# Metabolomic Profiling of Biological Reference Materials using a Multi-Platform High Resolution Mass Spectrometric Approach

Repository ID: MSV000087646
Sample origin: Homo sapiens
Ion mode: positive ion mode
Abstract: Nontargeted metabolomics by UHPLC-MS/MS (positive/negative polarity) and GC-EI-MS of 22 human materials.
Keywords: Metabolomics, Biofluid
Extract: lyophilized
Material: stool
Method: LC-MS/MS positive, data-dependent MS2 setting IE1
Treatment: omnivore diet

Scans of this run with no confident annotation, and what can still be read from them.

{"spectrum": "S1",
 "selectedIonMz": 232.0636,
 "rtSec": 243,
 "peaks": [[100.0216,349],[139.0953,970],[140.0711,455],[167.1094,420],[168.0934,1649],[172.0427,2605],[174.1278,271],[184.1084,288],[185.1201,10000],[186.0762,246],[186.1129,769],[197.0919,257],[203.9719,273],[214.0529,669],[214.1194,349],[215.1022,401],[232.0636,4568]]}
Mass differences fit C2H4O2 to 172.0427. Best ion formula, uncertain: C9H14NO4S+. Another ion of the same compound would help confirm this. Some main peaks are unassigned, so the spectrum may be mixed.

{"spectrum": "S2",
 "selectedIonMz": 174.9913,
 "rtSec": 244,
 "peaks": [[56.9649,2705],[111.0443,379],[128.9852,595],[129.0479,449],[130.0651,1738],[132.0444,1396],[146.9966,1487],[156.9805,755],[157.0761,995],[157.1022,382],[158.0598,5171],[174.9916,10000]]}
Probably not a sample metabolite as such: calcium adduct ion, CaC5H6NO2Na+.

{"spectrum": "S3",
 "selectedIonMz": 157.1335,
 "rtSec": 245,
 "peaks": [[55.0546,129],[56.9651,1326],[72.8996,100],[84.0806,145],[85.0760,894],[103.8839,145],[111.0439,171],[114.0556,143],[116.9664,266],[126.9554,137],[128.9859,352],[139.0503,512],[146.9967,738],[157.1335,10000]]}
Best ion formula, uncertain: C8H17N2O+. This scan alone may not settle the call.

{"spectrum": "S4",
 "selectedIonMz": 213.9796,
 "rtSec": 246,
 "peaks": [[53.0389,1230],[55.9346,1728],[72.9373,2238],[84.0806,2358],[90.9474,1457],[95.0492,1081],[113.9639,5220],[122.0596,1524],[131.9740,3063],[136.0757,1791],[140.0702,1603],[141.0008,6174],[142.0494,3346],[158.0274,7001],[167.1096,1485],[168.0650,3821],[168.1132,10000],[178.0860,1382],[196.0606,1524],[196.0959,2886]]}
No formula scored well. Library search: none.

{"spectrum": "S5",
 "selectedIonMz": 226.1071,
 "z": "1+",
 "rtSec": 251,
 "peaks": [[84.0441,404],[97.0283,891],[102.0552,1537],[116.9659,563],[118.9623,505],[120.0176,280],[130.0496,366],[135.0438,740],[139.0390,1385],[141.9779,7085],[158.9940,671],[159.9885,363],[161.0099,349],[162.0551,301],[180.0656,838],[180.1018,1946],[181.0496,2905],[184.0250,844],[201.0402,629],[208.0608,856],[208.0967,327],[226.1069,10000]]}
Mass differences fit C2H7N to 181.0496, CH2O2 to 180.1018, C2H6O to 180.0656, C3H9NO2 to 135.0438. Main product ions: 181.0496 C9H9O4+, 180.1018 C10H14NO2+, 102.0552 C4H8NO2+. Ion C11H16NO4+, likely [M+H]+ of C11H15NO4; structure open. Likely class: Carboxylic acids and derivatives.

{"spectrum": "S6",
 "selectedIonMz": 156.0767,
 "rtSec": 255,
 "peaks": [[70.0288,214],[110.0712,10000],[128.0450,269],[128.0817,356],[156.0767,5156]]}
Mass differences fit CH2O2 to 110.0712. Likely histidine, NC(Cc1c[nH]cn1)C(=O)O (C6H9N3O2, [M+H]+).
Candidates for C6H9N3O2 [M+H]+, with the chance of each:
- histidine, NC(Cc1c[nH]cn1)C(=O)O (75%)
- something else (25%)

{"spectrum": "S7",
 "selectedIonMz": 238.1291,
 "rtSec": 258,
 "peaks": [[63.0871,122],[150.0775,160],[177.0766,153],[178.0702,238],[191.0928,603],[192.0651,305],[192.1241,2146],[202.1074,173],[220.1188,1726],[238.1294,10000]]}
Mass differences fit H2O to 220.1188, CH2O2 to 192.1241. Ranked ion formulas (unconfirmed): C10H16N5O2+ (score 0.70, explains 71%). Top candidate: [M+H]+ of C10H15N5O2. Assuming C10H16N5O2+: fragment formulas: 220.1188 C10H14N5O+, 192.1241 C9H14N5+. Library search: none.

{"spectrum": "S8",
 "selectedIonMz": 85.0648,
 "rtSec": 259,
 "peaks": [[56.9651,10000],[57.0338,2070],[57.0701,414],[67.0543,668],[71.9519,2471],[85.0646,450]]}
Mass differences fit C2H4 to 57.0338. Main product ions: 67.0543 C5H7+, 57.0701 C4H9+, 57.0338 C3H5O+. Ion C5H9O+, likely [M+H]+ of C5H8O; structure open.

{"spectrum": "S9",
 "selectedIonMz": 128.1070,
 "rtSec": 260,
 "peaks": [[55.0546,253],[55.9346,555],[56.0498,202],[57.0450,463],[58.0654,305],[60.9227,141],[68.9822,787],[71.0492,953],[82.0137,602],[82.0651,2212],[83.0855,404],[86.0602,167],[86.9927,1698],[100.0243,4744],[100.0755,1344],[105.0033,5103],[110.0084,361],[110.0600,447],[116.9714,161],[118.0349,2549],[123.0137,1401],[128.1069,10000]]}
Mass differences fit C2H4 to 100.0755, C2H6O to 82.0651. Peaks explained: 100.0755 C5H10NO+, 83.0855 C6H11+, 82.0651 C5H8N+, 71.0492 C4H7O+, 58.0654 C3H8N+, 55.0546 C4H7+. Composition C7H14NO+; not identified further.

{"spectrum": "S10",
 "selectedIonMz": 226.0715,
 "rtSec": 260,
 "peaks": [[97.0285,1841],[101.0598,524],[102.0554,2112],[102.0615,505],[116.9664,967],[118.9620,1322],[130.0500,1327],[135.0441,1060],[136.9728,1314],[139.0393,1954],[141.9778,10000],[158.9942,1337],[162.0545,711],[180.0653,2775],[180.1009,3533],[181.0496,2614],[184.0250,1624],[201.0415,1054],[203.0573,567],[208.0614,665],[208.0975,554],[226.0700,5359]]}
Mass differences fit C3H6 to 184.0250, CH3NO to 181.0496, CH2O2 to 180.0653, C5H7NO3 to 97.0285. Composition C10H12NO5+; not identified further. Likely class: Carboxylic acids and derivatives. This scan alone may not settle the call.

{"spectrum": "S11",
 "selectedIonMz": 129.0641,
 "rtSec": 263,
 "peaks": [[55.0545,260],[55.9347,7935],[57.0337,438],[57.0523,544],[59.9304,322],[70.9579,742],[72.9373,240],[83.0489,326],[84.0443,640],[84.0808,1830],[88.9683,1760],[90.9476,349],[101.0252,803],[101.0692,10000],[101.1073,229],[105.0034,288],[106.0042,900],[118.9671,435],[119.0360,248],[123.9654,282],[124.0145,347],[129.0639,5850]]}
Mass differences fit CO to 101.0692. Low-mass fragments fit 84.0443 C4H6NO+. No formula scored well. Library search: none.

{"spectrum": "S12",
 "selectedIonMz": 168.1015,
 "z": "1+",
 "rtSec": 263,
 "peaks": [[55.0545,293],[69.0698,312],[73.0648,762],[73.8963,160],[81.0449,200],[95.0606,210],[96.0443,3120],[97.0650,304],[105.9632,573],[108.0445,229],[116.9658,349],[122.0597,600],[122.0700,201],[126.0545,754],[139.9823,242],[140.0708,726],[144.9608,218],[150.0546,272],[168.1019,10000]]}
Mass differences fit C2H4 to 140.0708, C3H6 to 126.0545, C2H6O to 122.0597. Composition C9H14NO2+; not identified further. This scan alone may not settle the call.
Candidates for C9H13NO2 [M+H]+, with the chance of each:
- pyrithyldione, CCC1(CC)C(=O)C=CN=C1O (38%)
- something else (62%)

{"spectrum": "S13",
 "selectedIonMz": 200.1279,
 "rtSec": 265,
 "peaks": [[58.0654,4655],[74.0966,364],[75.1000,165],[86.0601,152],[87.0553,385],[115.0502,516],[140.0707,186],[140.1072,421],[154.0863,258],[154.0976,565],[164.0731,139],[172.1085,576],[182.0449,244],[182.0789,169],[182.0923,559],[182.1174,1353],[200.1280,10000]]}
Mass differences fit H2O to 182.1174. Fragments: 182.1174 C10H16NO2+, 58.0654 C3H8N+. Ion C10H18NO3+, likely [M+H]+ of C10H17NO3; structure open.

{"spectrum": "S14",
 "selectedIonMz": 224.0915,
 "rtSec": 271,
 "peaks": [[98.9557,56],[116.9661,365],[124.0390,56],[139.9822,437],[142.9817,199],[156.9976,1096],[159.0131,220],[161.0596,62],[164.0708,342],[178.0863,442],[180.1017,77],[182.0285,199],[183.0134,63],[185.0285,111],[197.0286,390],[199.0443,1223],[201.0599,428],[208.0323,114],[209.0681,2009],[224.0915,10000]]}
Mass differences fit CH2O2 to 178.0863, C2H4O2 to 164.0708. Fragments: 178.0863 C10H12NO2+, 164.0708 C9H10NO2+. Best ion formula, uncertain: C11H14NO4+.

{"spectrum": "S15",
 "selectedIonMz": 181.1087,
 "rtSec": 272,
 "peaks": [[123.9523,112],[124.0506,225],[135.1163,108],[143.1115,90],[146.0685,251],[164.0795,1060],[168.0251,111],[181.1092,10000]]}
Composition C8H13N4O+; not identified further. This scan alone may not settle the call.
